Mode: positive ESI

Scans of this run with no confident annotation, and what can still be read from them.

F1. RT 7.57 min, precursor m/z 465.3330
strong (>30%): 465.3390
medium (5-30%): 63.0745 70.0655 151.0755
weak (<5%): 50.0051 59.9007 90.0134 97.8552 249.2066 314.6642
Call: Low-mass fragments fit 70.0655 C4H8N+. Often a marker: 70.0655 (proline immonium); isomers are possible. Tentative formulas, best first: C26H45N2O5+ (score 0.12, explains 44%). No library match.

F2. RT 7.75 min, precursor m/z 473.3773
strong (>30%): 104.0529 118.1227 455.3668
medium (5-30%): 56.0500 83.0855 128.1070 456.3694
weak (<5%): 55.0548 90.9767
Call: Mass differences fit H2O to 455.3668. Tentative formulas, best first: C26H53N2O3S+ (score 0.68, explains 79%). The first would be C26H52N2O3S as [M+H]+. If C26H53N2O3S+: fragment formulas: 455.3668 C26H51N2O2S+, 128.1070 C7H14NO+, 118.1227 C6H16NO+, 104.0529 C4H10NS+, 83.0855 C6H11+, 56.0500 C3H6N+, 55.0548 C4H7+. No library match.

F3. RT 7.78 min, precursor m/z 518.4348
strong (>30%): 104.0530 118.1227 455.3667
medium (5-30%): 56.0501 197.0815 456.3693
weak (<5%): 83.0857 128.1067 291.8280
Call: Low-mass fragments fit 118.1227 C6H16NO+, 56.0501 C3H6N+. No formula scored well. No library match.

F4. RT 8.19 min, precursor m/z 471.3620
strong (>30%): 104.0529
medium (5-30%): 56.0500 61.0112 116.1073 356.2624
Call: Tentative formulas, best first: C26H51N2O3S+ (score 0.67, explains 96%). The first would be C26H50N2O3S as [M+H]+. If C26H51N2O3S+: fragment formulas: 356.2624 C20H38NO2S+, 116.1073 C6H14NO+, 104.0529 C4H10NS+, 61.0112 C2H5S+, 56.0500 C3H6N+. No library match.
